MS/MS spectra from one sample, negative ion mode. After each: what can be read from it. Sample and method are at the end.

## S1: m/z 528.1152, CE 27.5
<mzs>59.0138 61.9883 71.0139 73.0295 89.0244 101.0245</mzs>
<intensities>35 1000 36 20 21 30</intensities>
Tentative formulas, best first: C25H22NO12- 0.81; C17H28N3O12P2- 0.15.

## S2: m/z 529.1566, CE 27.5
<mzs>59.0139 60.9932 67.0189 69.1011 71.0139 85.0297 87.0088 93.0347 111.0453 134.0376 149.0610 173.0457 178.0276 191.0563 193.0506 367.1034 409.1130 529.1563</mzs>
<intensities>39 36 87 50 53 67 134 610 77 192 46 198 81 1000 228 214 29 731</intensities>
<annotation>"" "" "C4H3O-" "" "C3H3O2-" "C4H5O2-" "C3H3O3-" "C6H5O-" "C6H7O2-" "C8H6O2-•" "C9H9O2-" "C7H9O5-" "" "C7H11O6-" "C10H9O4-" "C17H19O9-" "" "C23H29O14- precursor"</annotation>
Tentatively COc1cc(C=CC(=O)OC2CC(O)(C(=O)O)CC(O)C2O)ccc1OC1OC(CO)C(O)C(O)C1O or a related isomer (C23H30O14, [M-H]-).
Candidates for C23H30O14 [M-H]-, with the chance of each: COc1cc(C=CC(=O)OC2CC(O)(C(=O)O)CC(O)C2O)ccc1OC1OC(CO)C(O)C(O)C1O 0.19 | other 0.81

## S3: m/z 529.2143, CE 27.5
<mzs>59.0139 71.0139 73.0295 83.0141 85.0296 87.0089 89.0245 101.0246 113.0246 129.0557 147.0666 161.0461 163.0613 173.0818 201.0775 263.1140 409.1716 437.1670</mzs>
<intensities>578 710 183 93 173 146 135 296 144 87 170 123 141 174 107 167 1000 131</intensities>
<annotation>"C2H3O2-" "C3H3O2-" "C3H5O2-" "C4H3O2-" "C4H5O2-" "C3H3O3-" "C3H5O3-" "C4H5O3-" "C5H5O3-" "C6H9O3-" "C6H11O4-" "C6H9O5-" "C6H11O5-" "C8H13O4-" "C9H13O5-" "C11H19O7-" "C17H29O11-" "C18H29O12- (C3H8O3 lost)"</annotation>
C21H37O15-; most likely C21H38O15 as [M-H]-. No structure assigned.
Candidates for C21H38O15 [M-H]-, with the chance of each: CC(C)C1OC(CO)C(OC2OC(CO)C(OC3OC(CO)C(O)C(O)C3O)C(O)C2O)C(O)C1O 0.10 | COC1OC(C)C(OC2OC(COC3C(CO)OC(OC)C(O)C3O)C(OC)C(O)C2O)C(O)C1O 0.04 | CCC1OC(CO)C(OC2OC(CO)C(OC3OC(CO)C(OC)C(O)C3O)C(O)C2O)C(O)C1O 0.04 | other 0.82

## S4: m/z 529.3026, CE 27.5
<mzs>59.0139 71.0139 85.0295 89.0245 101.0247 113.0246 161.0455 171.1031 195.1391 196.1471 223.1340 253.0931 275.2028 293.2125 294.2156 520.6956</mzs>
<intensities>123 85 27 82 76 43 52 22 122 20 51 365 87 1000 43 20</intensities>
<annotation>"C2H3O2-" "C3H3O2-" "" "C3H5O3-" "C4H5O3-" "C5H5O3-" "C6H9O5-" "" "C12H19O2-" "" "C13H19O3-" "C9H17O8-" "C18H27O2-" "C18H29O3-" "" ""</annotation>
Tentatively the lipid MGMG 18:3;O (C27H46O10, [M-H]-).

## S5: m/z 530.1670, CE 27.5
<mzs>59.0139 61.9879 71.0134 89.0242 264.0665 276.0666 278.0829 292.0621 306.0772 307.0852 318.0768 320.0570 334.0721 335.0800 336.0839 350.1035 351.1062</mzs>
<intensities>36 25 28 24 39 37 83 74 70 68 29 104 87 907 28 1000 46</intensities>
Mass differences fit C6H12O6 to 350.1035. Tentative formulas, best first: C26H28NO11- 0.89. Top candidate: [M-H]- of C26H29NO11. Under C26H28NO11-: fragment formulas: 350.1035 C20H16NO5-, 334.0721 C19H12NO5-, 320.0570 C18H10NO5-, 306.0772 C18H12NO4-, 292.0621 C17H10NO4-, 278.0829 C17H12NO3-.

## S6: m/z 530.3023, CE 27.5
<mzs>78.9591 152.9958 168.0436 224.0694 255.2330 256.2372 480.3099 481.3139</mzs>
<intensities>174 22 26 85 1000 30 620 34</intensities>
<annotation>"" "" "" "" "C16H31O2-" "" "" ""</annotation>
Likely the lipid LPC 16:0 (C24H50NO7P, [M+Cl]-).

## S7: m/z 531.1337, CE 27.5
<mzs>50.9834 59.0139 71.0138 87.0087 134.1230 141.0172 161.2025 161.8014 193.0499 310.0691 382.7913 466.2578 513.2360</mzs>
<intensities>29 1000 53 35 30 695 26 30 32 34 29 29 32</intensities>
Small ions: 71.0138 C3H3O2-, 59.0139 C2H3O2-.

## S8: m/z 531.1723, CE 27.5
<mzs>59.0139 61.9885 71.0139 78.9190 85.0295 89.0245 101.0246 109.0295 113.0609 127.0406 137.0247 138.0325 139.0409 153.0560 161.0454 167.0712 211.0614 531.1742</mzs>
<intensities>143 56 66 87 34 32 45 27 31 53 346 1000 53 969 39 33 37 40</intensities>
<annotation>"C2H3O2-" "" "C3H3O2-" "" "" "" "C4H5O3-" "" "" "C6H7O3-" "C7H5O3-" "C7H6O3-•" "C7H7O3-" "C8H9O3-" "" "" "" "C23H31O14- precursor"</annotation>
Tentative composition C23H31O14-.

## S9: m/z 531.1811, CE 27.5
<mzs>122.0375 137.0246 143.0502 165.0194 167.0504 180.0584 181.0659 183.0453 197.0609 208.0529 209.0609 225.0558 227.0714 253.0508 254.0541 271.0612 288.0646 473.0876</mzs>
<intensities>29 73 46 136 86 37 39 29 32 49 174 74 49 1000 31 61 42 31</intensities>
Tentative formulas, best first: C34H27O6- 0.63. Top candidate: [M-H]- of C34H28O6. Under C34H27O6-: peaks explained: 271.0612 C15H11O5-, 253.0508 C15H9O4-, 227.0714 C14H11O3-, 225.0558 C14H9O3-, 209.0609 C14H9O2-, 167.0504 C12H7O-, 165.0194 C8H5O4-, 143.0502 C10H7O-, 137.0246 C7H5O3-.

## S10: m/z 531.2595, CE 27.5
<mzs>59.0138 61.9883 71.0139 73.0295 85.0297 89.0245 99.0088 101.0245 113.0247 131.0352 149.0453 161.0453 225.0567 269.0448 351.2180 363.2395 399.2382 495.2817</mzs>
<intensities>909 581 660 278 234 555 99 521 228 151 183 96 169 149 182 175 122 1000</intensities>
Small ions: 113.0247 C5H5O3-, 101.0245 C4H5O3-, 99.0088 C4H3O3-, 89.0245 C3H5O3-, 85.0297 C4H5O2-, 73.0295 C3H5O2-, 71.0139 C3H3O2-, 59.0138 C2H3O2-. Commonly read as 113.0247 (hexuronic acid or hexose fragment), 89.0245 (lactate), though other structures fit.

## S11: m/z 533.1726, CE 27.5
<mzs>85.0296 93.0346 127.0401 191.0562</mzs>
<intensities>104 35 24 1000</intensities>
<annotation>"C4H5O2-" "" "" "C7H11O6-"</annotation>
Tentative composition C19H33O17-.

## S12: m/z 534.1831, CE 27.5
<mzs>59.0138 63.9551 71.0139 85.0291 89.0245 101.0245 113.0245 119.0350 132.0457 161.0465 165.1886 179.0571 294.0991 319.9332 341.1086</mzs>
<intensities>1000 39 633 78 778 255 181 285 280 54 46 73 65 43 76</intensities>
<annotation>"C2H3O2-" "" "C3H3O2-" "C4H5O2-" "C3H5O3-" "C4H5O3-" "C5H5O3-" "C4H7O4-" "C8H6NO-" "C6H9O5-" "" "C6H11O6-" "C14H16NO6-" "" "C12H21O11-"</annotation>
C22H32NO14-; most likely C20H29NO12 as [M+CH3COO]-. No structure assigned. Class: Organooxygen compounds.
Candidates for C20H29NO12 [M+CH3COO]-, with the chance of each: N#CC=C1C=CC(OC2OC(CO)C(O)C(O)C2O)CC1OC1OC(CO)C(O)C(O)C1O (in silico) 0.15 | other 0.85

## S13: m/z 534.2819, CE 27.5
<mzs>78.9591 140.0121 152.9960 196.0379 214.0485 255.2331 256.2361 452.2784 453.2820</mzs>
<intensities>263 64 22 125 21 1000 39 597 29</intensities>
Tentative formulas, best first: C25H45NO9P- 0.47.

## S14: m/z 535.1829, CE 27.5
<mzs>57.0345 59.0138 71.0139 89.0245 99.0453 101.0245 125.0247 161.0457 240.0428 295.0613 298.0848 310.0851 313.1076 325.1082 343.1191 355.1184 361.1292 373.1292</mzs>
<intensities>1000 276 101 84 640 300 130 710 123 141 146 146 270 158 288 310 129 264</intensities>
<annotation>"C3H5O-" "C2H3O2-" "C3H3O2-" "C3H5O3-" "C5H7O2-" "C4H5O3-" "C6H5O3-" "C6H9O5-" "C14H8O4-•" "C17H11O5-" "C17H14O5-•" "C18H14O5-•" "C18H17O5-" "C19H17O5-" "C19H19O6-" "C20H19O6-" "C19H21O7-" "C20H21O7-"</annotation>
Tentative composition C26H31O12-.

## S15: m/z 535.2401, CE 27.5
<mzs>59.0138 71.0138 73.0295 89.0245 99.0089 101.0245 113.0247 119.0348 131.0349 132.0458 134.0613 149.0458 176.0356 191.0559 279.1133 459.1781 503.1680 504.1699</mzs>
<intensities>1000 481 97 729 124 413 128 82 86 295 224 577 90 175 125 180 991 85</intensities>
<annotation>"C2H3O2-" "C3H3O2-" "C3H5O2-" "C3H5O3-" "C4H3O3-" "C4H5O3-" "C5H5O3-" "C4H7O4-" "C5H7O4-" "" "" "C5H9O5-" "" "C7H11O6-" "" "" "" ""</annotation>
Tentative composition C24H39O13-.

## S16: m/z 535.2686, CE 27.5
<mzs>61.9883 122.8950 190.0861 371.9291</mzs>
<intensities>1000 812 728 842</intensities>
<annotation>"" "" "C9H10N4O-•" ""</annotation>
Tentative composition C27H40ClN4O5-.

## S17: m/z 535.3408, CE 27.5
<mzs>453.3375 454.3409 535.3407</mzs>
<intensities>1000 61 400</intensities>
<annotation>"C23H50O6P- (C4H2O2 lost)" "" "C27H52O8P- precursor"</annotation>
Tentatively the lipid PA 24:0 (C27H53O8P, [M-H]-).

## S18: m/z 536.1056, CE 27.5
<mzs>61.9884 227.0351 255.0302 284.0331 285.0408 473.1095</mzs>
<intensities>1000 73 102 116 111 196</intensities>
Tentative formulas, best first: C23H22NO14- 0.67. Under C23H22NO14-: main product ions: 285.0408 C15H9O6-, 227.0351 C13H7O4-.

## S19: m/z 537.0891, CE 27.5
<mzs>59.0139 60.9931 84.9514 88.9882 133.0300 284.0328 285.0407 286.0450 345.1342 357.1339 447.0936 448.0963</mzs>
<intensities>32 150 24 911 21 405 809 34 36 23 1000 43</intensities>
<annotation>"" "CHO3-" "" "C2HO4-" "" "C15H8O6-•" "C15H9O6-" "" "" "" "C21H19O11- (C2H2O4 lost)" ""</annotation>
Tentative composition C23H21O15-.

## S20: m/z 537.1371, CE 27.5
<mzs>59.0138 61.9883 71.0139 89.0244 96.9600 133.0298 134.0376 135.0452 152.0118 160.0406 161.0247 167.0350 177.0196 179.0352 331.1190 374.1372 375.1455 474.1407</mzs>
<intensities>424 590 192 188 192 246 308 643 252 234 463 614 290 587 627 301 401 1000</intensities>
Small ions: 89.0244 C3H5O3-, 71.0139 C3H3O2-, 59.0138 C2H3O2-. Commonly read as 89.0244 (lactate), though other structures fit. Tentative formulas, best first: C23H25N2O13- 0.45.

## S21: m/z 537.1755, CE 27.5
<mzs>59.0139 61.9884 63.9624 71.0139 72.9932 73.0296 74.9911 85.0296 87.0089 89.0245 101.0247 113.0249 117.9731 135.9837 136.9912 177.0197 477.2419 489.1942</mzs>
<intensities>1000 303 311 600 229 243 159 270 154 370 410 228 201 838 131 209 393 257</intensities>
Small ions: 113.0249 C5H5O3-, 101.0247 C4H5O3-, 89.0245 C3H5O3-, 87.0089 C3H3O3-, 85.0296 C4H5O2-, 73.0296 C3H5O2-, 72.9932 C2HO3-, 71.0139 C3H3O2-, 59.0139 C2H3O2-. Commonly read as 113.0249 (hexuronic acid or hexose fragment), 89.0245 (lactate), though other structures fit.

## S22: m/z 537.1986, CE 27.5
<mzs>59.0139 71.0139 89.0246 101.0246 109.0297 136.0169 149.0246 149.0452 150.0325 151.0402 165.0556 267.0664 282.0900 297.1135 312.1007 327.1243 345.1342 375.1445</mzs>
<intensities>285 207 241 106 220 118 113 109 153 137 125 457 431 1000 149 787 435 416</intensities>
<annotation>"C2H3O2-" "C3H3O2-" "C3H5O3-" "C4H5O3-" "C6H5O2-" "C7H4O3-•" "C8H5O3-" "C5H9O5-" "C8H6O3-•" "C8H7O3-" "C9H9O3-" "C16H11O4-" "C17H14O4-•" "C18H17O4-" "C18H16O5-•" "C19H19O5-" "C19H21O6-" "C20H23O7-"</annotation>
Tentatively COc1cc(C2OCC(C(O)c3ccc(OC4OC(CO)C(O)C(O)C4O)c(OC)c3)C2CO)ccc1O or a related isomer (C26H34O12, [M-H]-). Class: Lignan glycosides.
Candidates for C26H34O12 [M-H]-, with the chance of each: COc1cc(C(O)C2COC(c3ccc(OC4OC(CO)C(O)C(O)C4O)c(OC)c3)C2CO)ccc1O 0.30 | COc1cc(C2OCC(C(O)c3ccc(OC4OC(CO)C(O)C(O)C4O)c(OC)c3)C2CO)ccc1O 0.15 | olivil 4-O-glucopyranoside, COc1cc(CC2(O)COC(c3ccc(OC4OC(CO)C(O)C(O)C4O)c(OC)c3)C2CO)ccc1O 0.03 | other 0.52

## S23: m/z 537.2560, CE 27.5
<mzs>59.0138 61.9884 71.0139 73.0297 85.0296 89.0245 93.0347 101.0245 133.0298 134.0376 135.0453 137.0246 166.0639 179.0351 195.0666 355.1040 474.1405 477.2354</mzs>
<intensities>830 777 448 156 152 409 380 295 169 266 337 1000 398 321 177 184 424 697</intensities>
Mass differences fit C2H4O2 to 477.2354. Small ions: 101.0245 C4H5O3-, 93.0347 C6H5O-, 89.0245 C3H5O3-, 85.0296 C4H5O2-, 73.0297 C3H5O2-, 71.0139 C3H3O2-, 59.0138 C2H3O2-. Commonly read as 93.0347 (phenolate), 89.0245 (lactate), though other structures fit. Tentative formulas, best first: C25H37N4O9- 0.10.

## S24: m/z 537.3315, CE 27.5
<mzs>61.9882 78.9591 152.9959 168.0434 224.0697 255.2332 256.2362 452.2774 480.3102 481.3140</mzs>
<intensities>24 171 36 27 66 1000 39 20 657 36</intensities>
<annotation>"" "O3P-" "" "" "C7H15NO5P-" "C16H31O2-" "" "" "C23H47NO7P- (C2H3NO lost)" ""</annotation>
C25H50N2O8P-; most likely C25H51N2O8P as [M-H]-. No structure assigned. Class: Glycerophospholipids.
Candidates for C25H51N2O8P [M-H]-, with the chance of each: CCCCCCCCCCCCCCCC(=O)OCC(COP(=O)(O)OCCN(C)C)OC(=O)NC (in silico) 0.15 | other 0.85

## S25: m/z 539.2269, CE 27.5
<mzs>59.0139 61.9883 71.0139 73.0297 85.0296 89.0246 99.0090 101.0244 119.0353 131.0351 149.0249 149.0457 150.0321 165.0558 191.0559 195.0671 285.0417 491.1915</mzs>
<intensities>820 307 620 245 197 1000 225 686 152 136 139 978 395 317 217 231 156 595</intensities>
Small ions: 101.0244 C4H5O3-, 99.0090 C4H3O3-, 89.0246 C3H5O3-, 85.0296 C4H5O2-, 73.0297 C3H5O2-, 71.0139 C3H3O2-, 59.0139 C2H3O2-. Commonly read as 89.0246 (lactate), though other structures fit. Tentative formulas, best first: C25H35N2O11- 0.08. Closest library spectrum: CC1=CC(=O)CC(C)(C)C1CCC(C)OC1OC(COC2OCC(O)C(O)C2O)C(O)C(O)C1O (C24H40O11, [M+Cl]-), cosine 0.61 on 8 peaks; too weak to name it.

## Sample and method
Source given for the study: Clematis chinensis
MS platform: Q Exactive
Data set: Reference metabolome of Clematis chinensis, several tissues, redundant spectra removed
